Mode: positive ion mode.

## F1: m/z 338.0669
strong (>30%): 273.0193 [C11H11Cl2N2O2+] 285.0192 [C12H11Cl2N2O2+]
medium (5-30%): 146.0601 [C9H8NO+] 158.0600 [C10H8NO+] 176.0707 [C10H10NO2+] 184.1697 206.0369 [C11H9ClNO+] 219.0316 [C11H8ClN2O+] 255.0084 [C11H9Cl2N2O+] 274.0226 286.0224 303.0298 [C12H13Cl2N2O3+]
weak (<5%): 163.0864 [C9H11N2O+] 175.0865 [C10H11N2O+]
Annotation: C12H18Cl2N3O4+; most likely C12H14Cl2N2O4 as [M+NH4]+. No structure assigned. Likely class: Benzene and substituted derivatives. Retention 1.2 min.
Structure candidates for C12H14Cl2N2O4 [M+NH4]+, most likely first: NC(=O)c1ccc(C(O)C(CO)NC(=O)C(Cl)Cl)cc1 0.18; O=CNc1ccc(C(O)C(CO)NC(=O)C(Cl)Cl)cc1 (in silico) 0.12; not listed 0.70

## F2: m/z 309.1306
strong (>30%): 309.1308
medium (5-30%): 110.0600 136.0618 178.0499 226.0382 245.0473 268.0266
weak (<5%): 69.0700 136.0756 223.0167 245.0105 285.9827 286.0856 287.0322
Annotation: Best ion formula, uncertain: C14H22NaO6+. This scan alone may not settle the call. Retention 1.2 min.

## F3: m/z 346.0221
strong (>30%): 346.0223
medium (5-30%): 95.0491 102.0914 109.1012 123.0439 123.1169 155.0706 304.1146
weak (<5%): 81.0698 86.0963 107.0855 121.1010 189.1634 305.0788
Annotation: By mass alone: 155.0706 C8H11O3+, 123.1169 C9H15+, 123.0439 C7H7O2+, 121.1010 C9H13+, 109.1012 C8H13+, 107.0855 C8H11+, 102.0914 C5H12NO+, 95.0491 C6H7O+, 86.0963 C5H12N+, 81.0698 C6H9+. Retention 1.2 min.

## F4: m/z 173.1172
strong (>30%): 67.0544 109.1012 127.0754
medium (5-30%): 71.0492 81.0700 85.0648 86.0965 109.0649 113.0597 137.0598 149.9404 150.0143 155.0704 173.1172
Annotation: Mass differences fit C2H6O to 127.0754, CH2O2 + H2O to 109.1012. By mass alone: 127.0754 C7H11O2+, 113.0597 C6H9O2+, 109.1012 C8H13+, 85.0648 C5H9O+, 81.0700 C6H9+, 71.0492 C4H7O+, 67.0544 C5H7+. Retention 1.2 min.

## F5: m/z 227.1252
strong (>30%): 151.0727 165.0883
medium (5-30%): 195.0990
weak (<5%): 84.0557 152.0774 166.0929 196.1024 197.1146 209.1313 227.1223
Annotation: Mass differences fit CH4O to 195.0990. Ranked ion formulas (unconfirmed): C10H20NaO4+ (80% of fragment height). Retention 1.2 min.

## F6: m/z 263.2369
strong (>30%): 81.0699 [C6H9+] 95.0855 [C7H11+] 109.1012 [C8H13+] 245.2263 [C18H29+] 263.2369 [precursor]
medium (5-30%): 67.0544 [C5H7+] 121.1012 [C9H13+] 123.1168 [C9H15+] 133.1012 [C10H13+] 147.1168 [C11H15+] 149.1325 [C11H17+] 151.0753 223.0941 245.1538
Annotation: C18H31O+; most likely C18H32O2 as [M+H-H2O]+. No structure assigned. Retention 1.3 min.

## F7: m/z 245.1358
strong (>30%): 151.0727 165.0883 [C6H9N6+] 195.0989 [C7H11N6O+]
medium (5-30%): 183.0990 [C6H11N6O+] 205.0059 213.1094 [C7H13N6O2+] 227.1251 [C8H15N6O2+]
weak (<5%): 81.0700 133.1012 151.9791 166.0924 181.9900 196.1022 213.9798
Annotation: Best ion formula, uncertain: C8H17N6O3+. This scan alone may not settle the call. Retention 1.3 min.
Structure candidates for C8H16N6O3 [M+H]+, most likely first: COCNc1nc(NCO)nc(NCOC)n1 0.25; COCN(COC)c1nc(N)nc(NCO)n1 0.11; not listed 0.64

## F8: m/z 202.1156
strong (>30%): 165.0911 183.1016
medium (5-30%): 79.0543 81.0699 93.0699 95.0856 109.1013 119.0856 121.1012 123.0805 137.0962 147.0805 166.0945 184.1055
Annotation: C10H17O4+; most likely C10H16O4 as [M+H]+. No structure assigned. What was isolated is the M+1 isotope of that ion. Retention 1.3 min.

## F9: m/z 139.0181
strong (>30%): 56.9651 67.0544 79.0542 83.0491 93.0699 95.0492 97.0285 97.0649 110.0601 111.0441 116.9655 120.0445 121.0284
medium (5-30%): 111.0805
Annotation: No confident match or formula. Retention 1.3 min.

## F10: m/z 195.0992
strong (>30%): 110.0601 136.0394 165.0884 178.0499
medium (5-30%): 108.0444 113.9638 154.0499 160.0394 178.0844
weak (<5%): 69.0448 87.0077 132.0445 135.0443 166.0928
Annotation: Best ion formula, uncertain: C9H16NaO3+. This scan alone may not settle the call. Some main peaks are unassigned, so the spectrum may be mixed. Retention 1.3 min.

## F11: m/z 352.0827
strong (>30%): 287.0348 [C12H13Cl2N2O2+] 299.0348 [C13H13Cl2N2O2+]
medium (5-30%): 81.0335 [C5H5O+] 111.0441 [C6H7O2+] 130.0653 [C9H8N+] 136.0619 190.0864 [C11H12NO2+] 245.0245 [C10H11Cl2N2O+] 257.0244 [C11H11Cl2N2O+] 269.0249 [C12H11Cl2N2O+] 288.0379 300.0382 316.1391 317.0455 [C13H15Cl2N2O3+]
Annotation: Tentatively CC(=O)Nc1ccc(C(O)C(CO)NC(=O)C(Cl)Cl)cc1 (C13H16Cl2N2O4, [M+NH4]+). Likely class: Benzene and substituted derivatives. Retention 1.4 min.
Structure candidates for C13H16Cl2N2O4 [M+NH4]+, most likely first: CC(=O)Nc1ccc(C(O)C(CO)NC(=O)C(Cl)Cl)cc1 0.66; CC(=O)Nc1cccc(C(O)C(CO)NC(=O)C(Cl)Cl)c1 (in silico) 0.03; not listed 0.31

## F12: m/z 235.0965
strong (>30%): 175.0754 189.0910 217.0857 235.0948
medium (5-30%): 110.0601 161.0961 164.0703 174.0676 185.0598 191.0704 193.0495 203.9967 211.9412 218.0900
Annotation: Mass differences fit H2O to 217.0857, CH2O2 to 189.0910, C2H4O2 to 175.0754, C2H2O3 to 161.0961. Ranked ion formulas (unconfirmed): C13H15O4+ (58% of fragment height). Top candidate: [M+H]+ of C13H14O4. Under C13H15O4+: peaks explained: 217.0857 C13H13O3+, 193.0495 C10H9O4+, 191.0704 C11H11O3+, 189.0910 C12H13O2+, 185.0598 C12H9O2+, 175.0754 C11H11O2+, 161.0961 C11H13O+. Retention 1.4 min.

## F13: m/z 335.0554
strong (>30%): 270.0425 287.0349 [C12H13Cl2N2O2+] 288.0536 293.0584 [C12H17Cl2NO3+•] 299.0348 [C13H13Cl2N2O2+]
medium (5-30%): 130.0653 [C9H8N+] 158.9739 245.0244 [C10H11Cl2N2O+] 257.0244 [C11H11Cl2N2O+] 271.0454 289.0561 291.1816 294.0633 311.0688
Annotation: C13H17Cl2N2O4+; most likely C13H16Cl2N2O4 as [M+H]+. No structure assigned. Likely class: Benzene and substituted derivatives. Retention 1.4 min.
Structure candidates for C13H16Cl2N2O4 [M+H]+, most likely first: CC(=O)Nc1ccc(C(O)C(CO)NC(=O)C(Cl)Cl)cc1 0.50; not listed 0.50

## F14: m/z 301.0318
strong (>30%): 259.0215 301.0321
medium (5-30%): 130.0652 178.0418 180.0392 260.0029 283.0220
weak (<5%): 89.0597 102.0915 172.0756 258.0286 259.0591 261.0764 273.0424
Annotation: C13H10NaO7+; most likely C13H10O7 as [M+Na]+. No structure assigned. Retention 1.4 min.

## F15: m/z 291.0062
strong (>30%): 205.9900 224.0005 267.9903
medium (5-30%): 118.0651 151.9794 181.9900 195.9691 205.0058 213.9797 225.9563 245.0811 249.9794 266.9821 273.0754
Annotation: Likely iron adduct ion: FeC11H11N2O4+. Retention 1.4 min.

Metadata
Organism or sample type: Alternaria
Instrument: Q Exactive
Sample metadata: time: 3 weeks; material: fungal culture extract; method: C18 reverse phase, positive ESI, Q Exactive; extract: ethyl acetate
Study: Chemical and Genetic Fungal Diversity
Keywords: LCMS, ALTERNARIA
